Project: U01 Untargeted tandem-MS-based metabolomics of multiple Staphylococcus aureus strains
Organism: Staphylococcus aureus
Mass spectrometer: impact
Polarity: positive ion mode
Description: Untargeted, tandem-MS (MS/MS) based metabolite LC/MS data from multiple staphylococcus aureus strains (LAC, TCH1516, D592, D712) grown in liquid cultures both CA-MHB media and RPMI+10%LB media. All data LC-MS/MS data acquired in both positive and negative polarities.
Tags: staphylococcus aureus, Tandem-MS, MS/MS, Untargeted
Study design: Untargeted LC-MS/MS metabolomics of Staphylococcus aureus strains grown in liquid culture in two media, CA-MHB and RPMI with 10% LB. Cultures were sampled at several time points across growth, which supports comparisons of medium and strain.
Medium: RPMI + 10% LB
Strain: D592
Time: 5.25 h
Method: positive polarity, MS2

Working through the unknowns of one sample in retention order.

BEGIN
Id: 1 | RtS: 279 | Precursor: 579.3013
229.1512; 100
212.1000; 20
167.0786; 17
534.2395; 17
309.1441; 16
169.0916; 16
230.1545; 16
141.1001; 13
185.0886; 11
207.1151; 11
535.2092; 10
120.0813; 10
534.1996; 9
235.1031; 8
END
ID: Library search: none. Formula: undetermined. Losses from the precursor: C2H7N to 534.2395. Low-mass fragments fit 120.0813 C8H10N+.

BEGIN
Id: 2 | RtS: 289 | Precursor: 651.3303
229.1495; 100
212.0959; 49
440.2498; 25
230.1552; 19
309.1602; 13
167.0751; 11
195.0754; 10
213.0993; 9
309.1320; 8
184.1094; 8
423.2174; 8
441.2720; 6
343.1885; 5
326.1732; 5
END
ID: Composition C30H47N6O10+; not identified further. A better scan would help confirm this.

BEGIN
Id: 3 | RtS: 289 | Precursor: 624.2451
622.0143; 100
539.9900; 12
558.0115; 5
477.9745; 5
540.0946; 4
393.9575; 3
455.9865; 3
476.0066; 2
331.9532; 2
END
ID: Composition C29H39N5NaO7S+; not identified further. Another ion of the same compound would help confirm this. Some main peaks are unassigned, so the spectrum may be mixed.

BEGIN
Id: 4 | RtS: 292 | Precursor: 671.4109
473.2798; 100
474.2833; 27
376.2212; 21 C20H30N3O4+
245.1268; 12 C14H17N2O2+
217.1303; 10
279.1692; 9 C15H23N2O3+
360.1932; 7 C24H26NO2+
120.0779; 5
377.2252; 5
475.2859; 5
342.1795; 5 C19H24N3O3+
199.1432; 4
195.1098; 4
171.1467; 4
END
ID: [M+H]+ of C35H54N6O7; a weak lead is CC(C)CC(NC(=O)C(Cc1ccccc1)NC(=O)C1CCCN1C(=O)C1CCCN1C(=O)C(NC(=O)C(N)C(C)C)C(C)C)C(=O)O or something close to it. Likely class: Polypeptides. Estimated probability 0.58.
Candidates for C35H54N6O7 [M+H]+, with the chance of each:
- CC(C)CC(NC(=O)C(Cc1ccccc1)NC(=O)C1CCCN1C(=O)C1CCCN1C(=O)C(NC(=O)C(N)C(C)C)C(C)C)C(=O)O: 0.58
- CCC(C)C(NC(=O)C(Cc1ccccc1)NC(=O)C1CCCN1C(=O)C1CCCN1C(=O)C(NC(=O)C(N)C(C)C)C(C)C)C(=O)O (in silico): 0.05
- none of these: 0.37

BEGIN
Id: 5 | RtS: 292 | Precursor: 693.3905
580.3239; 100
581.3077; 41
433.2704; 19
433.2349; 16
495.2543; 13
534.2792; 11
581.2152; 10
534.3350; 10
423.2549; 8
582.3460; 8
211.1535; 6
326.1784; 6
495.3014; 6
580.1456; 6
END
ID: [M+Na]+ of C35H54N6O7; a weak lead is CC(C)CC(NC(=O)C(Cc1ccccc1)NC(=O)C1CCCN1C(=O)C1CCCN1C(=O)C(NC(=O)C(N)C(C)C)C(C)C)C(=O)O or something close to it. Likely class: Polypeptides. Another ion of the same compound would help confirm this. Estimated probability 0.52.

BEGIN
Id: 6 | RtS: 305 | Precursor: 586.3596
263.1361; 100
211.1432; 39 C11H19N2O2+
183.1476; 35 C10H19N2O+
558.0157; 34
264.1390; 21
255.1078; 21 C10H15N4O4+
306.2207; 15 C22H28N+
212.1456; 14
586.3536; 11 C31H48N5O6+ (precursor)
324.2257; 11 C17H30N3O3+
120.0795; 11 C8H10N+
213.1175; 10 C5H17N4O5+
155.1125; 9
360.2094; 8 C16H30N3O6+
END
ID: C31H48N5O6+; most likely C31H47N5O6 as [M+H]+. No structure assigned. A better scan would help confirm this. Estimated probability 0.92.

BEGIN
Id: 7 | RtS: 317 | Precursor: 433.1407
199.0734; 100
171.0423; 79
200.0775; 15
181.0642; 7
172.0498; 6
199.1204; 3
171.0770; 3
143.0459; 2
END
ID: Tentatively CCOc1ccc2ccccc2c1C(=O)NC(C(=O)O)C1NC(C(=O)O)C(C)(C)S1 (C21H24N2O6S, [M+H]+). Estimated probability 0.69.
Candidates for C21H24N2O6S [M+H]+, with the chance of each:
- CCOc1ccc2ccccc2c1C(=O)NC(C(=O)O)C1NC(C(=O)O)C(C)(C)S1: 0.69
- none of these: 0.31

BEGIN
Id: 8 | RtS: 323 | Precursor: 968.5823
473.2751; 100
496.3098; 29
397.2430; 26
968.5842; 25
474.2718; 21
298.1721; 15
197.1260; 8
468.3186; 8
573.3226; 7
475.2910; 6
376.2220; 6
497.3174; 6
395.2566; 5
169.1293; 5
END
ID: C49H78N9O11+; most likely C49H77N9O11 as [M+H]+. No structure assigned. Likely class: Polypeptides. Estimated probability 0.90.
Candidates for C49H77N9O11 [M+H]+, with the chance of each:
- CC(C)CC(NC(=O)C(Cc1ccccc1)NC(=O)C1CCCN1C(=O)C1CCCN1C(=O)C(NC(=O)C(NC(=O)C(NC(=O)C1CCCN1C(=O)C(N)C(C)O)C(C)C)C(C)C)C(C)C)C(=O)O: 0.38
- none of these: 0.62

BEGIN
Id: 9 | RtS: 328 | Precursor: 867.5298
473.2708; 100
867.5314; 32 C45H71N8O9+ (precursor)
474.2688; 27
296.1945; 19 C15H26N3O3+
197.1325; 12 C15H17+
169.1375; 10
395.2664; 10
475.2837; 7
492.3118; 7
376.2339; 6
572.3217; 6
572.2912; 5 C30H42N3O8+
197.1699; 5
367.2602; 5
END
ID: C45H71N8O9+; most likely C45H70N8O9 as [M+H]+. No structure assigned. A better scan would help confirm this. Estimated probability 0.75.

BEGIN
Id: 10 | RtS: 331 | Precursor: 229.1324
214.1086; 100
213.1021; 31 C13H13N2O+ (loss of CH4)
159.0902; 17 C10H11N2+ (loss of C4H6O)
130.0689; 13
185.0997; 12
215.1041; 12
137.0741; 9
186.1194; 9
132.0790; 9 C9H10N+ (loss of C5H7NO)
136.0702; 8
171.0882; 8
123.0515; 7
173.0971; 6
137.0553; 5
END
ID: Ion formula probably C14H17N2O+. Estimated probability 0.63.
Candidates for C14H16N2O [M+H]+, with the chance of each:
- 7-methoxy-1,2,3,4-tetrahydroacridin-9-amine, COc1ccc2nc3c(c(N)c2c1)CCCC3: 0.12
- Aureusimine B, CC(C)c1ncc(Cc2ccccc2)[nH]c1=O: 0.08
- 3,4-diethyl-5-(pyridin-2-ylmethylidene)pyrrol-2-one, CCC1=C(CC)C(=Cc2ccccn2)NC1=O: 0.03
- none of these: 0.77

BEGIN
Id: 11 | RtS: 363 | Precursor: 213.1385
122.0829; 100
213.1389; 41 C14H17N2+ (precursor)
123.0845; 15
121.0723; 8
91.0539; 7 C7H7+
111.0621; 6
186.0795; 5
121.0543; 4
135.0920; 4
150.0550; 4
END
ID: Ion formula probably C14H17N2+. The call may need more than this one scan. Estimated probability 0.61.

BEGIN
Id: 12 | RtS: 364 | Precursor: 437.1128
278.0761; 100 C15H13NNaO3+
199.0740; 53
319.1044; 39
171.0418; 35
182.0221; 31
279.0768; 17
251.1155; 16
296.0879; 15
365.1204; 14
261.0970; 14 C15H14N2NaO+
261.1133; 13
262.0924; 11
244.0614; 10
238.0755; 10
END
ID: Tentatively nafcillin, CCOc1ccc2ccccc2c1C(O)=NC1C(=O)N2C1SC(C)(C)C2C(=O)O (C21H22N2O5S, [M+Na]+). Estimated probability 0.61.
Candidates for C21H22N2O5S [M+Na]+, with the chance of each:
- nafcillin, CCOc1ccc2ccccc2c1C(O)=NC1C(=O)N2C1SC(C)(C)C2C(=O)O: 0.61
- CCOc1ccc2ccccc2c1NC(=O)C1C(=O)N2C1SC(C)(C)C2C(=O)O: 0.18
- none of these: 0.21

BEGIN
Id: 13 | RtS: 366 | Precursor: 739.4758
473.2725; 100
474.2871; 29
376.2180; 18
245.1246; 13
377.2251; 10
267.2066; 10 C15H27N2O2+
739.4702; 9 C40H63N6O7+ (precursor)
278.0836; 8
239.2006; 8 C15H27O2+
140.1360; 7
120.0934; 7
475.3159; 6
473.1224; 6
98.0563; 6
END
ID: C40H63N6O7+; most likely C40H62N6O7 as [M+H]+. No structure assigned. A better scan would help confirm this. Estimated probability 0.78.

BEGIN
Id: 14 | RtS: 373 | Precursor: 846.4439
119.0825; 100
415.2101; 81 C24H31O6+
437.1931; 56 C26H29O6+
135.0771; 38
281.1378; 22 C15H21O5+
416.2129; 14
147.0634; 6 C6H11O4+
120.0850; 5
438.1993; 4
105.0672; 4
282.1403; 4
432.2366; 4
107.0843; 3
129.0505; 3
END
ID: Ion formula probably C48H64NO12+. Another ion of the same compound would help confirm this. Estimated probability 0.73.

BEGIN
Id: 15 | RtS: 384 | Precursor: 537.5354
282.2768; 100 C18H36NO+
299.3011; 18
283.2798; 15
281.2907; 12
300.3049; 6
299.0616; 5
310.3090; 3
254.2460; 3
225.0382; 3
205.1141; 2
164.0948; 2
255.2458; 2
205.0485; 2
END
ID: [M+H]+ of C34H68N2O2; a weak lead is N-[2-(hexadecanoylamino)ethyl]hexadecanamide, CCCCCCCCCCCCCCCC(=O)NCCNC(=O)CCCCCCCCCCCCCCC or something close to it. A better scan would help confirm this. Estimated probability 0.59.
Candidates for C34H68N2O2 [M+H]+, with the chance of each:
- N-[2-(hexadecanoylamino)ethyl]hexadecanamide, CCCCCCCCCCCCCCCC(=O)NCCNC(=O)CCCCCCCCCCCCCCC: 0.59
- none of these: 0.41

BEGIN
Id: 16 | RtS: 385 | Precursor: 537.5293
282.2788; 100 C18H36NO+
299.3031; 28 C18H39N2O+
281.2920; 19 C18H37N2+
300.3097; 11
283.2779; 10
254.2398; 3
281.0472; 3
223.0651; 3
281.3489; 2
264.7561; 2
256.2520; 2
463.3187; 2
310.3047; 2
177.1141; 2
END
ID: [M+H]+ of C34H68N2O2; a weak lead is N-[2-(hexadecanoylamino)ethyl]hexadecanamide, CCCCCCCCCCCCCCCC(=O)NCCNC(=O)CCCCCCCCCCCCCCC or something close to it. Likely class: Fatty Acyls. Estimated probability 0.67.
Candidates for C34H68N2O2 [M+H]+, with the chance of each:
- N-[2-(hexadecanoylamino)ethyl]hexadecanamide, CCCCCCCCCCCCCCCC(=O)NCCNC(=O)CCCCCCCCCCCCCCC: 0.67
- none of these: 0.33

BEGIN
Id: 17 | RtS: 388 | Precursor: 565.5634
310.3081; 100 C20H40NO+
282.2794; 99 C18H36NO+
299.3015; 33
283.2825; 25
309.3420; 18
311.3187; 15
281.2897; 14
327.3381; 11 C20H43N2O+
282.2343; 9
282.3291; 8
238.1163; 6
311.3563; 5
175.0335; 5
457.2692; 5
END
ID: Likely N-[2-(hexadecanoylamino)ethyl]octadecanamide, CCCCCCCCCCCCCCCCCC(=O)NCCNC(=O)CCCCCCCCCCCCCCC or a close isomer (C36H72N2O2, [M+H]+). Estimated probability 0.71.
Candidates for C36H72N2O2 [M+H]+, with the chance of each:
- N-[2-(hexadecanoylamino)ethyl]octadecanamide, CCCCCCCCCCCCCCCCCC(=O)NCCNC(=O)CCCCCCCCCCCCCCC: 0.71
- none of these: 0.29

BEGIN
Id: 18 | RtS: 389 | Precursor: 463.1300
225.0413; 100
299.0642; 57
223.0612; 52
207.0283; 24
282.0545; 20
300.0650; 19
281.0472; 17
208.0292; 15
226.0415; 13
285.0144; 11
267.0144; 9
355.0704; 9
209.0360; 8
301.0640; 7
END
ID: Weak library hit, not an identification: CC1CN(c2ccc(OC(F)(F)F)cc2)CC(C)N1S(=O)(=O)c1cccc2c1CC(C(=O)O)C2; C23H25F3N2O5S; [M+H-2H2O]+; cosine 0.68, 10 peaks. Formula: undetermined.

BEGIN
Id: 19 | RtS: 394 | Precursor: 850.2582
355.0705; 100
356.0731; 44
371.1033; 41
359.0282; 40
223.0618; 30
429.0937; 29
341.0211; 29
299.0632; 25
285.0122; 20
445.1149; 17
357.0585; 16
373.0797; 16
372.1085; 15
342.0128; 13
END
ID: Reads as siloxane background ion. Estimated probability 0.95.

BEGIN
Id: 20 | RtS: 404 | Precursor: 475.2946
307.1083; 100 C16H20O4P+
251.0455; 93 C12H12O4P+
363.1710; 72 C20H28O4P+
252.0466; 18
308.1100; 15
364.1735; 10
419.2338; 8 C24H36O4P+ (loss of C4H8)
148.1148; 5
365.1700; 5
363.1110; 4
269.0602; 4
235.0419; 4
307.2842; 4
221.1048; 3
END
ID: C28H44O4P+; most likely C28H43O4P as [M+H]+. No structure assigned. Estimated probability 0.89.
Candidates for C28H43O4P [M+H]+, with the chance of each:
- bis(2,4-ditert-butylphenyl) hydrogen phosphate, CC(C)(C)c1ccc(OP(=O)(O)Oc2ccc(C(C)(C)C)cc2C(C)(C)C)c(C(C)(C)C)c1: 0.30
- bis(2,6-ditert-butylphenyl) hydrogen phosphate, CC(C)(C)c1cccc(C(C)(C)C)c1OP(=O)(O)Oc1c(C(C)(C)C)cccc1C(C)(C)C: 0.07
- CC(C)(C)CC(C)(C)c1ccc(OP(=O)(O)Oc2ccc(C(C)(C)CC(C)(C)C)cc2)cc1: 0.04
- bis(3,5-ditert-butylphenyl) hydrogen phosphate, CC(C)(C)c1cc(OP(=O)(O)Oc2cc(C(C)(C)C)cc(C(C)(C)C)c2)cc(C(C)(C)C)c1: 0.03
- none of these: 0.56

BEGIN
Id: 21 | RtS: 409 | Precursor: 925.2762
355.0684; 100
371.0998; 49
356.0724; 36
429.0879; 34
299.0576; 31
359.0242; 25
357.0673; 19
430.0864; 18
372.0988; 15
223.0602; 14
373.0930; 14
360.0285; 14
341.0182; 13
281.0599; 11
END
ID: Reads as siloxane background ion. Estimated probability 0.95.

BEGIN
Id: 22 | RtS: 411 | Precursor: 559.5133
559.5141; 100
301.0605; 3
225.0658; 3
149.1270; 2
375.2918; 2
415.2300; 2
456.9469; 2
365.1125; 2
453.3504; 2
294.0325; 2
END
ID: Composition C34H68N2NaO2+; not identified further. Another ion of the same compound would help confirm this.

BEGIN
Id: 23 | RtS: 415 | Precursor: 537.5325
282.2784; 100 C18H36NO+
299.3030; 25 C18H39N2O+
283.2809; 23
281.2925; 18 C18H37N2+
300.3066; 5
END
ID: [M+H]+ of C34H68N2O2; a weak lead is N-[2-(hexadecanoylamino)ethyl]hexadecanamide, CCCCCCCCCCCCCCCC(=O)NCCNC(=O)CCCCCCCCCCCCCCC or something close to it. Likely class: Fatty Acyls. Estimated probability 0.68.
Candidates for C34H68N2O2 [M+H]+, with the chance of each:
- N-[2-(hexadecanoylamino)ethyl]hexadecanamide, CCCCCCCCCCCCCCCC(=O)NCCNC(=O)CCCCCCCCCCCCCCC: 0.68
- none of these: 0.32
